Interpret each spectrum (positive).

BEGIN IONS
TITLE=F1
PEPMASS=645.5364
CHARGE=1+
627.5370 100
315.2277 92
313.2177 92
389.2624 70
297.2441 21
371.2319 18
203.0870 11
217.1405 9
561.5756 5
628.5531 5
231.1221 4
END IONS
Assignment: Composition C41H73O5+; not identified further. A better scan would help confirm this. RT = 60.4 min

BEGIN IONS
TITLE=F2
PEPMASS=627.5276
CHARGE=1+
311.2343 100 C22H31O+
312.2380 90
627.5290 87 C41H71O4+ precursor
293.2243 37 C22H29+
294.2277 35
610.5870 32
95.0850 26 C7H11+
105.0692 22 C8H9+
109.1005 21 C8H13+
269.2245 20 C20H29+
227.1773 17 C17H23+
315.2656 16 C22H35O+
119.0848 15 C9H11+
213.1618 15 C16H21+
264.2656 14
185.1313 13 C14H17+
270.2271 13
316.2689 13
131.0844 12 C10H11+
171.1154 12 C13H15+
135.1155 12 C10H15+
284.2427 11
END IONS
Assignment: Tentative composition C41H71O4+. RT = 60.4 min

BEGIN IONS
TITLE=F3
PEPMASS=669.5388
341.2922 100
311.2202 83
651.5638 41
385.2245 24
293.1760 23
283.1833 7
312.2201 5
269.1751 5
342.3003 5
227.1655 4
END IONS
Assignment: Composition C43H73O5+; not identified further. A better scan would help confirm this. Some main peaks are unassigned, so the spectrum may be mixed. RT = 60.4 min

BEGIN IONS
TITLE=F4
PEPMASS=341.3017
341.3029 100 C21H41O3+ precursor
324.9841 36
95.0849 10 C7H11+
285.2769 9 C18H37O2+ (C3H4O lost)
109.1005 7 C8H13+
97.1006 6 C7H13+
123.1160 4 C9H15+
111.1163 3 C8H15+
267.2671 2 C18H35O+ (C3H6O2 lost)
END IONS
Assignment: Composition C21H41O3+; not identified further. Likely class: Glycerolipids. RT = 60.5 min

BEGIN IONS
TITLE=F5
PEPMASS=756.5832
390.2371 100 C19H37NO5P+
615.5746 35
367.3034 27
697.4590 26
418.2685 18 C21H41NO5P+
738.5786 16
390.9178 5
364.2182 4
END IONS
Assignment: Ion C43H83NO7P+, likely [M+H]+ of C43H82NO7P; structure open. RT = 60.5 min

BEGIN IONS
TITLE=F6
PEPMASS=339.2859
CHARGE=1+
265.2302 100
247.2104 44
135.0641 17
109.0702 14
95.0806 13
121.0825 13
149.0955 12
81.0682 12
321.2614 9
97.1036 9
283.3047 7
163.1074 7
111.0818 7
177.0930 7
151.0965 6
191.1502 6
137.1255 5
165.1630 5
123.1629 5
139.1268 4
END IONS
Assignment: Composition C21H39O3+; not identified further. A better scan would help confirm this. Some main peaks are unassigned, so the spectrum may be mixed. RT = 60.5 min

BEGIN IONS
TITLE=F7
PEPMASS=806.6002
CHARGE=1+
184.0718 100 C5H15NO4P+
415.3177 65 C27H43O3+
392.2895 16 C20H43NO4P+
294.3133 11 C20H40N+
95.0850 8 C7H11+
93.0693 7 C7H9+
417.3335 7 C27H45O3+
389.3018 6 C25H41O3+
107.0848 6 C8H11+
119.0847 5 C9H11+
121.1003 5 C9H13+
133.1002 5 C10H13+
105.0691 4 C8H9+
91.0536 4 C7H7+
END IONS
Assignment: Tentative composition C47H85NO7P+. RT = 60.6 min

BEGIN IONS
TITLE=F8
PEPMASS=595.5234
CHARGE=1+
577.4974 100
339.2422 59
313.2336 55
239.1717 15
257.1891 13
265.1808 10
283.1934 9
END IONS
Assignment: Composition C37H71O5+; not identified further. A better scan would help confirm this. Some main peaks are unassigned, so the spectrum may be mixed. RT = 60.6 min

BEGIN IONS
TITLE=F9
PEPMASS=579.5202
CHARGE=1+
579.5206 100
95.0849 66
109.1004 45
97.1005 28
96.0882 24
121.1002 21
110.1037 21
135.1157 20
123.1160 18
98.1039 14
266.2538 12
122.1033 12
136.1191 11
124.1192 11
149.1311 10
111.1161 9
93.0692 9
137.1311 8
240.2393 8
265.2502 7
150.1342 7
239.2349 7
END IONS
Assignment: Small ions: 149.1311 C11H17+, 137.1311 C10H17+, 135.1157 C10H15+, 123.1160 C9H15+, 121.1002 C9H13+, 111.1161 C8H15+, 109.1004 C8H13+, 97.1005 C7H13+, 95.0849 C7H11+, 93.0692 C7H9+. No confident formula. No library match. RT = 60.6 min

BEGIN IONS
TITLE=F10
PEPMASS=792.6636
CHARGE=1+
264.2665 100 C18H34N+
282.2769 12 C18H36NO+
252.2668 12 C17H34N+
614.6183 5 C42H80NO+ (C6H10O6 lost)
184.0719 4
END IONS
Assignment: Probably HexCer 42:2;O2, C48H91NO8, as [M+H-H2O]+. RT = 60.6 min

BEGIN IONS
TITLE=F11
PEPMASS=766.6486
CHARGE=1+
586.6029 100
264.2675 61 C18H34N+
604.6140 30
588.5943 16
574.5950 4
587.2622 4
END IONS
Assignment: A weak lead: HexCer 40:1;O2, C46H89NO8, [M+H-H2O]+. RT = 60.7 min

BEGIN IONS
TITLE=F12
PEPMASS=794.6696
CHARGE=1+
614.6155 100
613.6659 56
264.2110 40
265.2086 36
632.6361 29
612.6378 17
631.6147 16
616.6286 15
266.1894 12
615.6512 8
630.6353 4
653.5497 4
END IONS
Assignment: Tentative composition C48H90NO7+. The selected precursor is its M+2 isotope peak. RT = 60.7 min

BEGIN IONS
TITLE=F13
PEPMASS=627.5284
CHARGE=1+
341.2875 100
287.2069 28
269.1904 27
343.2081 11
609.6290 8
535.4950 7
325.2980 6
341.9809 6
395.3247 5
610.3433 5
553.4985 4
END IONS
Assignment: Composition C41H71O4+; not identified further. A better scan would help confirm this. Some main peaks are unassigned, so the spectrum may be mixed. RT = 61.0 min

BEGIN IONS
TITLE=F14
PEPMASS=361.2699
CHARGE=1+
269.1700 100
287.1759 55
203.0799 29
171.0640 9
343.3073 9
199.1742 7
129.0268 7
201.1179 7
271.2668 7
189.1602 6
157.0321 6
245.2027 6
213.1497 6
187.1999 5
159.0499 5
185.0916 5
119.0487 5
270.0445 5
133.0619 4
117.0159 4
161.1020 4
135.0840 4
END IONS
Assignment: Composition C23H37O3+; not identified further. A better scan would help confirm this. Some main peaks are unassigned, so the spectrum may be mixed. RT = 61.1 min

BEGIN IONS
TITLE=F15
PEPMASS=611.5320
611.5335 100 C41H71O3+ precursor
356.0672 17
313.2503 11 C22H33O+
355.0672 10
295.2399 8 C22H31+
97.1006 7 C7H13+
99.1162 6 C7H15+
95.0847 5 C7H11+
371.2929 4 C25H39O2+
111.1156 4 C8H15+
121.0999 3 C9H13+
221.0826 3
109.1002 3 C8H13+
173.1316 3 C13H17+
299.0587 3
281.2814 3 C19H37O+
416.0343 2
113.1324 2 C8H17+
215.1776 2 C16H23+
187.1466 2 C14H19+
133.1007 2 C10H13+
135.1153 2 C10H15+
END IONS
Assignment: Tentative composition C41H71O3+. RT = 61.1 min

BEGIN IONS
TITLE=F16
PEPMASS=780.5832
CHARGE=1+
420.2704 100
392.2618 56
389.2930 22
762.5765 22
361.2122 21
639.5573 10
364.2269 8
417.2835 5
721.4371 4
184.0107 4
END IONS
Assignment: Tentative composition C45H83NO7P+. RT = 61.2 min

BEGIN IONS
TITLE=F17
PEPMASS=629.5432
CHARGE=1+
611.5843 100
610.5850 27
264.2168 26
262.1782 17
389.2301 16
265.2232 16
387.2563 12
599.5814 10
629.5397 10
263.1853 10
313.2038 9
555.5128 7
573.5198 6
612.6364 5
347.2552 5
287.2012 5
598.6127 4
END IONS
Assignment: Tentative composition C41H73O4+. A better scan would help confirm this. Some main peaks are unassigned, so the spectrum may be mixed. RT = 61.4 min

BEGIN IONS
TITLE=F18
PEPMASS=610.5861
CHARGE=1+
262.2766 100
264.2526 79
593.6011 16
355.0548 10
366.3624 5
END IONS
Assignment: Tentative composition C42H76NO+. This ion alone may not settle the call. Some main peaks are unassigned, so the spectrum may be mixed. RT = 61.5 min

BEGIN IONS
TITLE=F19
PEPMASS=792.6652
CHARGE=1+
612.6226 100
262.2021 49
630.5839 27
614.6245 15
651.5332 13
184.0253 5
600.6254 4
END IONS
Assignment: Composition C48H90NO7+; not identified further. A better scan would help confirm this. RT = 61.6 min

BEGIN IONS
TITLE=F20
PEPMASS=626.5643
264.2658 100 C18H34N+
262.2525 45
327.2862 35 C20H39O3+
339.2869 34 C21H39O3+
184.0725 22 C9H12O4+•
167.0625 20
559.2062 20
211.8809 18
278.2558 17
106.1034 17
226.0087 14
182.8938 13
END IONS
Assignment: Tentative composition C38H76NO5+. A better scan would help confirm this. RT = 61.9 min

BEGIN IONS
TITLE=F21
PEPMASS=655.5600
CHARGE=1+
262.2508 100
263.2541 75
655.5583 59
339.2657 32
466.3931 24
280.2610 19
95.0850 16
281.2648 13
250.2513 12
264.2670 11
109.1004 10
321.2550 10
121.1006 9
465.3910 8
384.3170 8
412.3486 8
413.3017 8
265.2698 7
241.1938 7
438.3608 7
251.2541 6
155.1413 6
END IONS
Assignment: Small ions: 121.1006 C9H13+, 109.1004 C8H13+, 95.0850 C7H11+. No confident formula. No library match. RT = 62.0 min

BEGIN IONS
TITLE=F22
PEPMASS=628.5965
262.2508 100 C18H32N+
264.2665 24 C18H34N+
355.2817 21
280.2614 17 C18H34NO+
439.3752 13
250.2511 10 C17H32N+
628.5934 9 C42H78NO2+ precursor
467.4058 9
411.3437 9
383.3128 7
495.4385 6
289.2506 5 C20H33O+
95.0850 5 C7H11+
109.1004 5 C8H13+
610.5869 4 C42H76NO+ (H2O lost)
END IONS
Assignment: A weak lead: Cer 42:3;O2, C42H79NO3, [M+H-H2O]+. RT = 62.0 min

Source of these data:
Sample origin: Mus musculus
Strain: C57BL/6J
Method: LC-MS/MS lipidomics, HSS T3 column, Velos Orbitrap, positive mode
Material: lung
Dataset: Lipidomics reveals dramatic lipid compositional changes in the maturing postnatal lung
Keywords: lipidomics, metabolomics, lung, development, proteomics
